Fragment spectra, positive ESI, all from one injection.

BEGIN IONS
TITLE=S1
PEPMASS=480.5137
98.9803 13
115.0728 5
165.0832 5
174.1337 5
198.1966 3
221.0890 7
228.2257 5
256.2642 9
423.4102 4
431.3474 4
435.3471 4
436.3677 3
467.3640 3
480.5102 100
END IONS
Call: Best ion formula, uncertain: C32H66NO+. This scan alone may not settle the call. Elutes at 568 s.

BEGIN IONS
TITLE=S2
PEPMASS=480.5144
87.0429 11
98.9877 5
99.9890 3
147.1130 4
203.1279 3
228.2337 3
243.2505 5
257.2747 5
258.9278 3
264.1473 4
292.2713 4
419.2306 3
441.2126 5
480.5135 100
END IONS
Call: Best ion formula, uncertain: C32H66NO+. This scan alone may not settle the call. Elutes at 569 s.

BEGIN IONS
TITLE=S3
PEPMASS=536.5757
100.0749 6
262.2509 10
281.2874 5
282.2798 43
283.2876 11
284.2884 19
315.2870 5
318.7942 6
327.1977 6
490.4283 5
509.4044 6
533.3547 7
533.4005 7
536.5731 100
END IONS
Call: Best ion formula, uncertain: C36H74NO+. Elutes at 570 s.

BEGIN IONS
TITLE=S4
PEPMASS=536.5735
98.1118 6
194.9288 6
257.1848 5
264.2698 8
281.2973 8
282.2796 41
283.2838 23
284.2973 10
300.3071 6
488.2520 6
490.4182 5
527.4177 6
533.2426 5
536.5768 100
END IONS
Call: Best ion formula, uncertain: C36H74NO+. This scan alone may not settle the call. Elutes at 571 s.

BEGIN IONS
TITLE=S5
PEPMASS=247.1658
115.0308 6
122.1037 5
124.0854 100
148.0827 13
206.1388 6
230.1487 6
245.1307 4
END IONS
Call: Best ion formula, uncertain: C12H19N6+. This scan alone may not settle the call. Elutes at 571 s.
Peak assignments: 206.1388: C10H16N5+ (loss of C2H3N) | 124.0854: C6H10N3+ (loss of C6H9N3)

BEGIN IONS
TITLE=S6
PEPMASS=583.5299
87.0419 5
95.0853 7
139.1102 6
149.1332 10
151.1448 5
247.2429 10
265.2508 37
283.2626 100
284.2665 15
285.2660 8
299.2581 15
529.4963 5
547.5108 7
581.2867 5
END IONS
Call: Ion formula C36H71O5+; adduct and structure open. This scan alone may not settle the call. Elutes at 573 s.
Candidates for C36H70O5 [M+H]+, with the chance of each: 12-(12-hydroxyoctadecanoyloxy)octadecanoic acid, CCCCCCC(O)CCCCCCCCCCC(=O)OC(CCCCCC)CCCCCCCCCCC(=O)O 0.07 | 12-(7-hydroxyoctadecanoyloxy)octadecanoic acid, CCCCCCCCCCCC(O)CCCCCC(=O)OC(CCCCCC)CCCCCCCCCCC(=O)O 0.03 | not listed 0.90
Peak assignments: 529.4963: C36H65O2+ (loss of 3 H2O) | 299.2581: C18H35O3+ | 283.2626: C18H35O2+ | 265.2508: C18H33O+ | 139.1102: C9H15O+ | 95.0853: C7H11+

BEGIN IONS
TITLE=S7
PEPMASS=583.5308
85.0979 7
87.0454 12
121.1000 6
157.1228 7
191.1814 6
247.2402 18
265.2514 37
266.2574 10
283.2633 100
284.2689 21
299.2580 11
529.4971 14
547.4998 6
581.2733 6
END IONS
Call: Ion formula C36H71O5+; adduct and structure open. This scan alone may not settle the call. Elutes at 575 s.

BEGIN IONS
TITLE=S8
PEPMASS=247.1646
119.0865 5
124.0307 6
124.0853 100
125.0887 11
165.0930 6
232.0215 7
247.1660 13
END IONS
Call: Ion formula C12H19N6+; adduct and structure open. This scan alone may not settle the call. Elutes at 575 s.
Peak assignments: 247.1660: precursor | 124.0853: C6H10N3+ (loss of C6H9N3)

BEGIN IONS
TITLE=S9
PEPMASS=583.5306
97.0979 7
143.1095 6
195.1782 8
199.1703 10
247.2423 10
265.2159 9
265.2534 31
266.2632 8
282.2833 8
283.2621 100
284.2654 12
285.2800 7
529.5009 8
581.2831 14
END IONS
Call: Best ion formula, uncertain: C36H71O5+. Elutes at 576 s.
Peak assignments: 283.2621: C18H35O2+ | 265.2159: C17H29O2+

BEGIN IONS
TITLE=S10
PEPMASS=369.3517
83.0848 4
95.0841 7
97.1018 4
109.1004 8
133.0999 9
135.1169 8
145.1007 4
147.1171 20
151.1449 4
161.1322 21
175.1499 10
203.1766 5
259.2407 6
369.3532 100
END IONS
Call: Low-mass fragments fit 161.1322 C12H17+, 145.1007 C11H13+, 135.1169 C10H15+, 133.0999 C10H13+, 109.1004 C8H13+, 83.0848 C6H11+. Elutes at 576 s.

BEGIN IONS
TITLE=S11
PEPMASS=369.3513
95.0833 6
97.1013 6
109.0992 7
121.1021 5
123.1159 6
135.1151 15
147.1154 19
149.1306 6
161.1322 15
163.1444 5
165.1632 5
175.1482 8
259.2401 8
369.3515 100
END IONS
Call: Ion formula C27H45+; adduct and structure open. This scan alone may not settle the call. Elutes at 577 s.

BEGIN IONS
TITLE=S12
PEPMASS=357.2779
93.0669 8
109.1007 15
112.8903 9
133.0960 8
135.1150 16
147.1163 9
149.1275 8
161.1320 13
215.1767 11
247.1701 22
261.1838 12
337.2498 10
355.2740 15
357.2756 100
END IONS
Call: Ion formula C24H37O2+; adduct and structure open. Elutes at 581 s.

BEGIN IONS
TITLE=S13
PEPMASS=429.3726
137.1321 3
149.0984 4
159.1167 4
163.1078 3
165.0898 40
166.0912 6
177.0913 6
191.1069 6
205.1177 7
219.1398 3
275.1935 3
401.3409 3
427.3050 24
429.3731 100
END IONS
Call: Ion formula C29H49O2+; adduct and structure open. This scan alone may not settle the call. Elutes at 582 s.

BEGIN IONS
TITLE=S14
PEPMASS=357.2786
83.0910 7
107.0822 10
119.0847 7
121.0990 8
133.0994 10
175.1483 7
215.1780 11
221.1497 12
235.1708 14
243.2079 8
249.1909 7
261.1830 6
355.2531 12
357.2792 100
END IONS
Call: Best ion formula, uncertain: C24H37O2+. Elutes at 582 s.

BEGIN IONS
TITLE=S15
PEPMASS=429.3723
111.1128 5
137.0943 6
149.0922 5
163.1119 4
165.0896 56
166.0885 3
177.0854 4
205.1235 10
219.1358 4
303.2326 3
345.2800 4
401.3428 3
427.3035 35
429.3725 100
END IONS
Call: Ion formula C29H49O2+; adduct and structure open. This scan alone may not settle the call. Elutes at 583 s.
Peak assignments: 429.3725: precursor | 219.1358: C14H19O2+ | 165.0896: C10H13O2+ | 163.1119: C11H15O+

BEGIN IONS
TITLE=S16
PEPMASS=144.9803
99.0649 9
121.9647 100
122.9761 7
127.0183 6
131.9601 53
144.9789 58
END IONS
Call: Reads as inorganic or metal-containing ion. Elutes at 583 s.

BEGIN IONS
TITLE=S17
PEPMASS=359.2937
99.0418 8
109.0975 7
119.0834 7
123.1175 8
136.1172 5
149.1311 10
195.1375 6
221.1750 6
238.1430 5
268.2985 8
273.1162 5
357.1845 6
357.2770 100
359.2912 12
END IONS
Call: Best ion formula, uncertain: C24H39O2+. Elutes at 587 s.

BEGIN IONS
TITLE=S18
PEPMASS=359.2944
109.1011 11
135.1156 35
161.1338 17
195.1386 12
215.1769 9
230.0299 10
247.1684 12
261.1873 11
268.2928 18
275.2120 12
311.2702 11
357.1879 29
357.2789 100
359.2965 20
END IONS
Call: Best ion formula, uncertain: C24H39O2+. Elutes at 588 s.

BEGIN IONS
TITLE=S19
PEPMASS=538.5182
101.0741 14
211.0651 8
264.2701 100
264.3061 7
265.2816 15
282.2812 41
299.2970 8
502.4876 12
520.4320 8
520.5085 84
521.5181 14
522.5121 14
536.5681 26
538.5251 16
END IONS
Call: Ion formula C34H68NO3+; adduct and structure open. This scan alone may not settle the call. Elutes at 593 s.

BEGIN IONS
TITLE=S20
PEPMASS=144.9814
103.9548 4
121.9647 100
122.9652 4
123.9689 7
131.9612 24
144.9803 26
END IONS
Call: Reads as inorganic or metal-containing ion. Elutes at 595 s.

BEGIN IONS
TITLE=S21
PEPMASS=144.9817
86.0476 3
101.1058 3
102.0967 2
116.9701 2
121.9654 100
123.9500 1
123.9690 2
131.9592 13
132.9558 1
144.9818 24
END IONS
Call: Reads as inorganic or metal-containing ion. Elutes at 596 s.

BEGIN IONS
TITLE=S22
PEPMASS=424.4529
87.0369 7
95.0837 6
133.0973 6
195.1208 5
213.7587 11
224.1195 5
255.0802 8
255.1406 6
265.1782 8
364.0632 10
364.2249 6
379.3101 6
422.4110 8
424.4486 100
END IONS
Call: Best ion formula, uncertain: C28H58NO+. This scan alone may not settle the call. Elutes at 596 s.

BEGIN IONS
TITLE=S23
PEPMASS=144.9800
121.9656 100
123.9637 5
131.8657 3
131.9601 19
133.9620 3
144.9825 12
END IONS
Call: Reads as inorganic or metal-containing ion. Elutes at 597 s.

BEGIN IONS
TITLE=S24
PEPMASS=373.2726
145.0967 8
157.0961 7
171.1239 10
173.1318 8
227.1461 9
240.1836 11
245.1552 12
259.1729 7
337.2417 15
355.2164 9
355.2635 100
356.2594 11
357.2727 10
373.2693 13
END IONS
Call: Ion C24H37O3+, likely [M+H]+ of C24H36O3; structure open. Elutes at 598 s.

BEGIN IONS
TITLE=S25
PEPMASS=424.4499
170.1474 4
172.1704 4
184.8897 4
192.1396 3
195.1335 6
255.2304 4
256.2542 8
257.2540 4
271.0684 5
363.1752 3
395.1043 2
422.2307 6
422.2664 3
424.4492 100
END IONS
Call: Best ion formula, uncertain: C28H58NO+. This scan alone may not settle the call. Elutes at 598 s.

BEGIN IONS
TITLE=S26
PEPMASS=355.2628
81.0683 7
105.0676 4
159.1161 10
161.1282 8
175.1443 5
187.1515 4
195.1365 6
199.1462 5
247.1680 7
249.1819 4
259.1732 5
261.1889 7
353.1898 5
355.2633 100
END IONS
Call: Ion formula C24H35O2+; adduct and structure open. Elutes at 599 s.

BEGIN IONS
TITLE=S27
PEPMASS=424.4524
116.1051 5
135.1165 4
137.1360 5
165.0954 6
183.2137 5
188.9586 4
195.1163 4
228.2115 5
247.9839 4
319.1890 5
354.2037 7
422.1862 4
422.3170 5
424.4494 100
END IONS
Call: Best ion formula, uncertain: C28H58NO+. This scan alone may not settle the call. Elutes at 599 s.

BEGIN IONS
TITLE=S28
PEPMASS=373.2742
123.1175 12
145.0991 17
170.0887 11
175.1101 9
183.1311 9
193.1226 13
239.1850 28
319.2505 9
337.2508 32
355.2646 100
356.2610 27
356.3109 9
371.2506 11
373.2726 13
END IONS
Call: Ion C24H37O3+, likely [M+H]+ of C24H36O3; structure open. Elutes at 600 s.

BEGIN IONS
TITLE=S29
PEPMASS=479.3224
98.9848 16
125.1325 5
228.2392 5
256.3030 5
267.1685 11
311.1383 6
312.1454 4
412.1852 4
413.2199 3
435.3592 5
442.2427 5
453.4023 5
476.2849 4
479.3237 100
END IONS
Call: Best ion formula, uncertain: C28H44N2NaO3+. Another ion of the same compound would help confirm this. Elutes at 601 s.

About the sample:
Species: Homo sapiens
Instrument: maXis impact HD
Preparation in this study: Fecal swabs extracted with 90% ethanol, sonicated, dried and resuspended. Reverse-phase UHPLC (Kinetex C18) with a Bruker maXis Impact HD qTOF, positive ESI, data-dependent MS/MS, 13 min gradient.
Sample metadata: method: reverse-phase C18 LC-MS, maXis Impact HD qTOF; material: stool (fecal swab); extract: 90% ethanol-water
Title: American Gut Phase 1 - Metabolomics
